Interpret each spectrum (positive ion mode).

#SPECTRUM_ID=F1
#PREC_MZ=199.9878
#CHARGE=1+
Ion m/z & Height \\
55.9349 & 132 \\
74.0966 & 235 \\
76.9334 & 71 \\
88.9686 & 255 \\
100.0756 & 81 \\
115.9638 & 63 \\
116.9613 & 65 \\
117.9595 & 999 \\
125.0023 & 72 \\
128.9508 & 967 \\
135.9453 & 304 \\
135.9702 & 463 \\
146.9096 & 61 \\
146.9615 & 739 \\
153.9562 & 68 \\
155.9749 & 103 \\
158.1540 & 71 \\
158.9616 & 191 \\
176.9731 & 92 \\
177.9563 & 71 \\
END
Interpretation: Reads as inorganic or metal-containing ion. Elutes at 6.4 min.

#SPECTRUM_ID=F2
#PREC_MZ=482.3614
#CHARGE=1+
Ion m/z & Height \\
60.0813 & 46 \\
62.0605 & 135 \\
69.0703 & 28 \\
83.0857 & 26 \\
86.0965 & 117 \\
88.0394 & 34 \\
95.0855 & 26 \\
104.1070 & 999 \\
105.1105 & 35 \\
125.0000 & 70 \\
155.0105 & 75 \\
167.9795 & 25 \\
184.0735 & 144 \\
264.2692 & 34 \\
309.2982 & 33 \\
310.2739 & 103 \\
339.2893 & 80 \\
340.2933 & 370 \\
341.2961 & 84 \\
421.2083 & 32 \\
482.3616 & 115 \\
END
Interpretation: Tentatively the lipid LPC O-16:0 (C24H52NO6P, [M+H]+). Elutes at 6.4 min.
Peak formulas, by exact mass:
  60.0813: C3H10N+
  62.0605: C2H8NO+
  86.0965: C5H12N+
  104.1070: C5H14NO+
  125.0000: C2H6O4P+
  155.0105: C3H8O5P+
  184.0735: C5H15NO4P+
  339.2893: C21H39O3+
  482.3616: C24H53NO6P+ (precursor)

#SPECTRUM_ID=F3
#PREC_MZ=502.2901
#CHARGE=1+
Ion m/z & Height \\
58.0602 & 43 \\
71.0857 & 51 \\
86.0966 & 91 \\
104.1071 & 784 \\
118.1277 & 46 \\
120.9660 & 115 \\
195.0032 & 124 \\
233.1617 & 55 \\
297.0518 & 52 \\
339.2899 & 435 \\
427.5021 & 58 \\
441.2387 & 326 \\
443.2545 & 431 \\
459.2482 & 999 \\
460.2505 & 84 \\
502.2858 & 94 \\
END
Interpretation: Likely the lipid LPE 18:1 (C23H46NO7P, [M+Na]+). Elutes at 6.4 min.
Peak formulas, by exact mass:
  71.0857: C5H11+
  86.0966: C5H12N+
  104.1071: C5H14NO+
  195.0032: C3H9NaO6P+
  339.2899: C21H39O3+
  441.2387: C21H39NaO6P+ loss of C2H7NO
  459.2482: C21H41NaO7P+ loss of C2H5N
  502.2858: C23H46NNaO7P+ (precursor)

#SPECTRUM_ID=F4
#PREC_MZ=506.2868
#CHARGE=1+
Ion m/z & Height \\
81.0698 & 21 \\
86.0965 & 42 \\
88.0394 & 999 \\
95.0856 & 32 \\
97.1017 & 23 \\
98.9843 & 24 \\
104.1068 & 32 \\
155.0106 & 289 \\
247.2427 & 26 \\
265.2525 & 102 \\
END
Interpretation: Tentatively the lipid LPS 18:1 (C24H46NO9P, [M+H-H2O]+). This ion alone may not settle the call. Elutes at 6.4 min.
Peak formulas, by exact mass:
  86.0965: C5H12N+
  88.0394: C3H6NO2+
  155.0106: C3H8O5P+
  265.2525: C18H33O+

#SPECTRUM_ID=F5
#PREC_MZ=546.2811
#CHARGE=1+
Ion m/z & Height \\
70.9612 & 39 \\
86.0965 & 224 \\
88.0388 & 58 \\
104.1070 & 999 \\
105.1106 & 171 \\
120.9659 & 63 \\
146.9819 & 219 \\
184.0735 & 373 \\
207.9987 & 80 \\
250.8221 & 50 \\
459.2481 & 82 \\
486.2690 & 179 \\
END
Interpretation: Likely the lipid LPS 18:1 (C24H46NO9P, [M+Na]+). This ion alone may not settle the call. Elutes at 6.4 min.
Peak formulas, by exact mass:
  86.0965: C5H12N+
  88.0388: C3H6NO2+
  104.1070: C5H14NO+
  146.9819: C2H5NaO4P+
  207.9987: C3H8NNaO6P+
  459.2481: C21H41NaO7P+ loss of C3H5NO2

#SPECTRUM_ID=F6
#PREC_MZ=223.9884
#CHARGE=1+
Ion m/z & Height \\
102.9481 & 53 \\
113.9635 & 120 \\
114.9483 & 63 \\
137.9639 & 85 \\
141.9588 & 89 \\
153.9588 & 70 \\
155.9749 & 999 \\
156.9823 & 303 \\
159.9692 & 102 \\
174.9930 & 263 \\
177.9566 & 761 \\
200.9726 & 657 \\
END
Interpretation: Reads as inorganic or metal-containing ion. Elutes at 6.4 min.

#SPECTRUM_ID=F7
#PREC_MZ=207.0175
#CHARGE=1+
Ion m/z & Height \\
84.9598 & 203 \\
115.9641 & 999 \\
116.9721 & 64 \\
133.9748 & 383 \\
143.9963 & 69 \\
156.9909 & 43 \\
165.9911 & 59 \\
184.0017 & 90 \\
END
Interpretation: Reads as inorganic or metal-containing ion. Elutes at 6.4 min.

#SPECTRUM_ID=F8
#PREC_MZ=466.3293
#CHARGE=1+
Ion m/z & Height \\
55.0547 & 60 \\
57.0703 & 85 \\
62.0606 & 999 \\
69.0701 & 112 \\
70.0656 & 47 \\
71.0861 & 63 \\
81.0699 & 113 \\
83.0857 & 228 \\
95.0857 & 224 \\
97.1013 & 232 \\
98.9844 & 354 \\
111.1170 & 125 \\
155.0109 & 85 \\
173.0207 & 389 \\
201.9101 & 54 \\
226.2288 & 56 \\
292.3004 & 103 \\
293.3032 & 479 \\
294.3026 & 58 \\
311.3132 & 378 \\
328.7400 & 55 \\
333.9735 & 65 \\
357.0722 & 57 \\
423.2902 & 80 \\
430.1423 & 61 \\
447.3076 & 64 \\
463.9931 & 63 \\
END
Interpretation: C23H49NO6P+; most likely C23H48NO6P as [M+H]+. No structure assigned. Elutes at 6.5 min.
Peak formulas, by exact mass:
  55.0547: C4H7+
  57.0703: C4H9+
  62.0606: C2H8NO+
  69.0701: C5H9+
  70.0656: C4H8N+
  71.0861: C5H11+
  81.0699: C6H9+
  83.0857: C6H11+
  95.0857: C7H11+
  97.1013: C7H13+
  98.9844: H4O4P+
  111.1170: C8H15+
  155.0109: C3H8O5P+
  173.0207: C3H10O6P+
  292.3004: C20H38N+

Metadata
Organism: Mus musculus
Mass spectrometer: Q Exactive
Sample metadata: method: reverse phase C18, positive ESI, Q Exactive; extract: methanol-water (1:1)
Dataset: ABX 3D Mouse Plates 1-16
